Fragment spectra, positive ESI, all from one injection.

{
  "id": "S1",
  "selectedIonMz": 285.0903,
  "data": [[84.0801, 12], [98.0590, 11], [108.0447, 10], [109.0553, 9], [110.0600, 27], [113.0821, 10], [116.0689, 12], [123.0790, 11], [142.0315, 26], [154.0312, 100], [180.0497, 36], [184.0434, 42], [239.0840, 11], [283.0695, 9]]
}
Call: Best ion formula, uncertain: C12H17N2O4S+. (p = 0.54). RT = 0.7 min

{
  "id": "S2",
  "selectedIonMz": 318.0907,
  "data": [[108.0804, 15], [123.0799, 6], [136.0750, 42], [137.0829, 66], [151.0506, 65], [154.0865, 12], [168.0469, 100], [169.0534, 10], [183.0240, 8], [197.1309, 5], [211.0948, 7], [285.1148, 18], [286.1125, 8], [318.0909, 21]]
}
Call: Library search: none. Formula: undetermined. Low-mass fragments fit 154.0865 C8H12NO2+, 108.0804 C7H10N+. RT = 0.9 min

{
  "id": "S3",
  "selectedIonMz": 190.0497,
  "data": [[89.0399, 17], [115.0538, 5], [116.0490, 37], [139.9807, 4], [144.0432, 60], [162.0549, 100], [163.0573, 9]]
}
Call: Likely Kynurenic acid, O=C(O)c1cc(=O)c2ccccc2[nH]1 (C10H7NO3, [M+H]+). (p = 0.78). RT = 1.4 min.
Candidates for C10H7NO3 [M+H]+, with the chance of each: Kynurenic acid, O=C(O)c1cc(=O)c2ccccc2[nH]1 (0.78) | 8-hydroxy-2-quinolinecarboxylic acid, O=C(O)c1ccc2cccc(O)c2n1 (0.05) | something else (0.17)

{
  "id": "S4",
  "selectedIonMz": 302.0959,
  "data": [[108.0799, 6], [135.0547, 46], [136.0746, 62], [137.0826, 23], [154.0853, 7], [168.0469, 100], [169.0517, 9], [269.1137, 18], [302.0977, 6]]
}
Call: [M+H]+ of C15H15N3O2S; best candidate, uncertain: Cc1c[nH]c(CSc2nc3ccc(O)cc3[nH]2)c(C)c1=O. Class: Benzimidazoles. (p = 0.57). RT = 2.2 min.
Candidates for C15H15N3O2S [M+H]+, with the chance of each: Cc1c[nH]c(CSc2nc3ccc(O)cc3[nH]2)c(C)c1=O (0.57) | COc1ccnc(CSc2nc3c(O)cccc3[nH]2)c1C (in silico) (0.04) | something else (0.39)

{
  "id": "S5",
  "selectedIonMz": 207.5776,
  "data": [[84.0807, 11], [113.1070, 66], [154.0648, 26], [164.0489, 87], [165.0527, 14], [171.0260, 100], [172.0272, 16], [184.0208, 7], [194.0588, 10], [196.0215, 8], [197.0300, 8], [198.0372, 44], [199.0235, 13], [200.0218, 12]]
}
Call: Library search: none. Formula: undetermined. RT = 3.2 min

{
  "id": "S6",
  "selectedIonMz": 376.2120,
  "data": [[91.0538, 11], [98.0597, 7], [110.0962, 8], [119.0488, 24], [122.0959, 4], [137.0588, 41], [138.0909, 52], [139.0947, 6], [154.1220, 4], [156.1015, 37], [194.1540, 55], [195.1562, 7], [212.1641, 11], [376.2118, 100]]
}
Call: C21H30NO5+; most likely C21H30NO5 as [M]+. No structure assigned. Class: Hydroxy acids and derivatives. (p = 0.77). RT = 3.2 min

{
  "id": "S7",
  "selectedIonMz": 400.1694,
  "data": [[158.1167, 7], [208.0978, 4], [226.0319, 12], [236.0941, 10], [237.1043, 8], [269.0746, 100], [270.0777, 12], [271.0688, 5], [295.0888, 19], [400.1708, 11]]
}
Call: [M+H]+ of C21H25N3O3S; best candidate, uncertain: 7-Hydroxy Quetiapine, OCCOCCN1CCN(C2=Nc3ccc(O)cc3Sc3ccccc32)CC1. Class: Benzothiazepines. (p = 0.66). RT = 3.2 min.
Candidates for C21H25N3O3S [M+H]+, with the chance of each: 7-Hydroxy Quetiapine, OCCOCCN1CCN(C2=Nc3ccc(O)cc3Sc3ccccc32)CC1 (0.66) | Quetiapine Sulfoxide, [O-][S+]1c2ccccc2N=C(N2CCN(CCOCCO)CC2)c2ccccc21 (0.06) | OCCOCCN1CCN(C2=Nc3cc(O)ccc3Sc3ccccc32)CC1 (0.04) | something else (0.24)

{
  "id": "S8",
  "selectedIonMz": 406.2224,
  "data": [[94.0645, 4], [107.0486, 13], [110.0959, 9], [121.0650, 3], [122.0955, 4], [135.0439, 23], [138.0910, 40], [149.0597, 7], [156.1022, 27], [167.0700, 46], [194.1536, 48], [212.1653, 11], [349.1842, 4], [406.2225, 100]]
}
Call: Best ion formula, uncertain: C22H32NO6+. (p = 0.56). RT = 3.4 min

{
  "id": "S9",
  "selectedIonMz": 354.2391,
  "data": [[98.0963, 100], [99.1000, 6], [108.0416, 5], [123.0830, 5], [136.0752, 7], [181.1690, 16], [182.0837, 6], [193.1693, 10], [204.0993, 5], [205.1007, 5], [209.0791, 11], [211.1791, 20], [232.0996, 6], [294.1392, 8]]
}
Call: C18H32N3O4+; most likely C18H31N3O4 as [M+H]+. No structure assigned. (p = 0.73). RT = 3.4 min

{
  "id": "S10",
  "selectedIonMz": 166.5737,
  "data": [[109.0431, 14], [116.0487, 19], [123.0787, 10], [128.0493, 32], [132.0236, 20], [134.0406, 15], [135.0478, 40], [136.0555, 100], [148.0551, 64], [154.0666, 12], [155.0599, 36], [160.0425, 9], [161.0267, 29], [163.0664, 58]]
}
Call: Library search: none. Formula: undetermined. RT = 3.5 min

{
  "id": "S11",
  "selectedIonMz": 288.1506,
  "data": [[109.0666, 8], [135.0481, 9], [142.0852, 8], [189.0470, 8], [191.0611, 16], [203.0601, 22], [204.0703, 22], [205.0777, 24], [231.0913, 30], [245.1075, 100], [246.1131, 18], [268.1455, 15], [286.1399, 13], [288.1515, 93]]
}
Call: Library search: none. Candidate ion formulas, none certain: C18H23ClN+, score 0.08. RT = 3.5 min

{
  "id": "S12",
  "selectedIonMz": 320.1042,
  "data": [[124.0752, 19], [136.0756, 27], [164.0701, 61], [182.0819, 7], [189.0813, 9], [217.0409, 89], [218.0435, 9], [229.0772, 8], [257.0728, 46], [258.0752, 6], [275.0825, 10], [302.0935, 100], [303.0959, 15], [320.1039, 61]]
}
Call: [M+H]+ of C15H14FN3O4; best candidate, uncertain: NC(=O)CNc1cc2c(cc1F)c(=O)c(C(=O)O)cn2C1CC1. (p = 0.56). RT = 3.7 min.
Candidates for C15H14FN3O4 [M+H]+, with the chance of each: NC(=O)CNc1cc2c(cc1F)c(=O)c(C(=O)O)cn2C1CC1 (0.56) | something else (0.44)

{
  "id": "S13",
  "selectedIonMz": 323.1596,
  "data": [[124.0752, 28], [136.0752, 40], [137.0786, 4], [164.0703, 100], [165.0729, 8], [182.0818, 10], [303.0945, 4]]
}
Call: Best ion formula, uncertain: C16H23N2O5+. (p = 0.51). RT = 3.7 min

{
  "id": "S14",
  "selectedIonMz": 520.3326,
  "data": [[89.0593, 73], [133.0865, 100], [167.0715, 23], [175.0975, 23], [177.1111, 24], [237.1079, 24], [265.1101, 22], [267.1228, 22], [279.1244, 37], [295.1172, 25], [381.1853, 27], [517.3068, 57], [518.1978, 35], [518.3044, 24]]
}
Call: Best ion formula, uncertain: C22H50NO12+. RT = 3.8 min

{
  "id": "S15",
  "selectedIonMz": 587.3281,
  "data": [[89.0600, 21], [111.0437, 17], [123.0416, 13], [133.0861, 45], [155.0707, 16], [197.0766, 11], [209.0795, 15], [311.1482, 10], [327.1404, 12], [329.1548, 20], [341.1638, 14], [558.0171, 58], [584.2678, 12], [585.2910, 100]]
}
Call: Best ion formula, uncertain: C26H51O14+. This scan alone may not settle the call. Much of the strong signal is not assigned to this ion. RT = 3.8 min

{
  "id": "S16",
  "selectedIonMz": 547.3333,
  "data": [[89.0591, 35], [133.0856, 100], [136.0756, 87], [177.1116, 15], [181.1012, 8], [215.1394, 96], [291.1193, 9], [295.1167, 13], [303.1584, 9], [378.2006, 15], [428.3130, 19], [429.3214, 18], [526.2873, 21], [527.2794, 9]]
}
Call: The ion is C24H51O13+. This scan alone may not settle the call. Much of the strong signal is not assigned to this ion. RT = 3.8 min

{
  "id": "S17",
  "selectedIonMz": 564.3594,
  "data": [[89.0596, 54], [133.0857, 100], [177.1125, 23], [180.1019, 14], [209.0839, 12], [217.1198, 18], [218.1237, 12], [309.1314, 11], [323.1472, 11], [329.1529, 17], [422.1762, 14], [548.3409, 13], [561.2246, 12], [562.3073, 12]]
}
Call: Likely dodecaethylene glycol, OCCOCCOCCOCCOCCOCCOCCOCCOCCOCCOCCOCCO (C24H50O13, [M+NH4]+). This scan alone may not settle the call. (p = 0.73). RT = 3.8 min.
Candidates for C24H50O13 [M+NH4]+, with the chance of each: dodecaethylene glycol, OCCOCCOCCOCCOCCOCCOCCOCCOCCOCCOCCOCCO (0.73) | OCCOCCOCCOCCOCCOCCCCOCCOCCOCCOCCOCCOO (0.06) | COC(COCCOCCOCCOCCOCCOCCOCCOCCOCCOCCO)OC (0.03) | something else (0.18)

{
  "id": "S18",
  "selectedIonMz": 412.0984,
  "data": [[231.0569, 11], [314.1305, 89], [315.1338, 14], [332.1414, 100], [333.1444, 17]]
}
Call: Likely sulfociprofloxacin, O=C(O)c1cn(C2CC2)c2cc(N3CCN(S(=O)(=O)O)CC3)c(F)cc2c1=O (C17H18FN3O6S, [M+H]+). Class: Quinolines and derivatives. (p = 0.77). RT = 3.9 min.
Candidates for C17H18FN3O6S [M+H]+, with the chance of each: sulfociprofloxacin, O=C(O)c1cn(C2CC2)c2cc(N3CCN(S(=O)(=O)O)CC3)c(F)cc2c1=O (0.77) | something else (0.23)

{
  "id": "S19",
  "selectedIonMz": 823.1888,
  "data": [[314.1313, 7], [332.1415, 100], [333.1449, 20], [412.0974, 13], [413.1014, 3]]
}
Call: Best ion formula, uncertain: C34H37F2N6O12S2+. (p = 0.75). RT = 3.9 min.
Candidates for C17H18FN3O6S [2M+H]+, with the chance of each: sulfociprofloxacin, O=C(O)c1cn(C2CC2)c2cc(N3CCN(S(=O)(=O)O)CC3)c(F)cc2c1=O (0.30) | something else (0.70)

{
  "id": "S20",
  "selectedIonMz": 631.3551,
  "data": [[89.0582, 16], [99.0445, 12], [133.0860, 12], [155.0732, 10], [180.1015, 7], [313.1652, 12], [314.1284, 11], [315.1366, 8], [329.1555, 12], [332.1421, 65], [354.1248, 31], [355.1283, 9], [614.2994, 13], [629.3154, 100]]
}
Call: Best ion formula, uncertain: C28H55O15+. This scan alone may not settle the call. RT = 3.9 min

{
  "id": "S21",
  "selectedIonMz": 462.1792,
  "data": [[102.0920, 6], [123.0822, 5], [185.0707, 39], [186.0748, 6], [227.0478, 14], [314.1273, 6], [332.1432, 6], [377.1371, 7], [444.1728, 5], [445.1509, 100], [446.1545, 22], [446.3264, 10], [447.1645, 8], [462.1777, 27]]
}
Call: C24H24N5O5+; most likely C24H23N5O5 as [M+H]+. No structure assigned. This scan alone may not settle the call. (p = 0.70). RT = 3.9 min.
Candidates for C24H23N5O5 [M+H]+, with the chance of each: NC(=O)c1nn(-c2ccc(O)cc2)c2c1CCN(c1ccc(N3CCC(O)CC3=O)cc1)C2=O (in silico) (0.08) | NC(=O)c1nn(-c2ccc(O)cc2)c2c1CCN(c1ccc(N3CCCC(O)C3=O)cc1)C2=O (0.03) | something else (0.89)

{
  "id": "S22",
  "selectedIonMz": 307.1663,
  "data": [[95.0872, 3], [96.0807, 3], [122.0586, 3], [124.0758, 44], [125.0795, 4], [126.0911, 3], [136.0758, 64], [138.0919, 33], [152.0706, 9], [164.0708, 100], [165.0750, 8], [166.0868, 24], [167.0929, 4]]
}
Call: The ion is C16H23N2O4+. This scan alone may not settle the call. (p = 0.97). RT = 3.9 min

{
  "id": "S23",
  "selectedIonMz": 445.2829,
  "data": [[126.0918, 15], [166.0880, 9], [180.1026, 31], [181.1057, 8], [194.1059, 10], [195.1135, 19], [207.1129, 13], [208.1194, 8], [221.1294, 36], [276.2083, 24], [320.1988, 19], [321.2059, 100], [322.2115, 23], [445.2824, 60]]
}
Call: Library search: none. Formula: undetermined. Low-mass fragments fit 126.0918 C7H12NO+. RT = 4.0 min

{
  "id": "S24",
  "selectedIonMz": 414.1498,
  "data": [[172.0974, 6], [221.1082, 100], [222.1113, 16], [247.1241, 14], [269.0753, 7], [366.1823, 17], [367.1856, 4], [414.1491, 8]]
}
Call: C21H24N3O4S+; most likely C21H23N3O4S as [M+H]+. No structure assigned. RT = 4.0 min

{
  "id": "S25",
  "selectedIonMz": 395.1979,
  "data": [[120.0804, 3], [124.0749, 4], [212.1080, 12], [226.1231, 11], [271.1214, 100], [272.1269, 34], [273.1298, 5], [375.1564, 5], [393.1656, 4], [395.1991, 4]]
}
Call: Best ion formula, uncertain: C23H27N2O4+. This scan alone may not settle the call. RT = 4.0 min

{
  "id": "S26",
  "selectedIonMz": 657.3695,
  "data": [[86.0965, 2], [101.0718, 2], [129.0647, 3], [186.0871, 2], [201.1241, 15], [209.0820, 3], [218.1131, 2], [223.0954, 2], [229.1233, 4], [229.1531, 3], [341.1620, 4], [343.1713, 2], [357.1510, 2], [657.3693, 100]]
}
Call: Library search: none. Formula: undetermined. Low-mass fragments fit 86.0965 C5H12N+. RT = 4.0 min

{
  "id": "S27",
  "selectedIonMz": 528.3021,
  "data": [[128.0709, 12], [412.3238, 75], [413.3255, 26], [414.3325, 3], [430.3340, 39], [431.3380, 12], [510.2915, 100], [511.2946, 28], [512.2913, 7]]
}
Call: C27H46NO7S+; most likely C27H45NO7S as [M+H]+. No structure assigned. RT = 4.0 min

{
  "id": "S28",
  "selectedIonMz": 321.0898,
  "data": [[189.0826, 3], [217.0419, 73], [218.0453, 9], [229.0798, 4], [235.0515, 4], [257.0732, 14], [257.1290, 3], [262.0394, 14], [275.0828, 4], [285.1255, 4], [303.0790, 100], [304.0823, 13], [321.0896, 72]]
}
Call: Reads as metal adduct ion. (p = 0.70). RT = 4.0 min

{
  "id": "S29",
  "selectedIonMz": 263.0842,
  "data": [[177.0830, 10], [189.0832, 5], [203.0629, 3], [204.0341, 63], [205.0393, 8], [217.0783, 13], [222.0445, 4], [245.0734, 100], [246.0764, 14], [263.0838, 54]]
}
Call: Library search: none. Candidate ion formulas, none certain: C13H15N2O2S+, score 0.50. Top candidate: [M+H]+ of C13H14N2O2S. Precursor loses H2O to 245.0734, CH2O2 to 217.0783. RT = 4.1 min

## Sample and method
Organism listed for the study: Homo sapiens
Acquired on: maXis
Method: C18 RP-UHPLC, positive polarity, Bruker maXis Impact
Extract: ethanol
Data set: CIAO C18-LC-MS/MS Positive Polarity
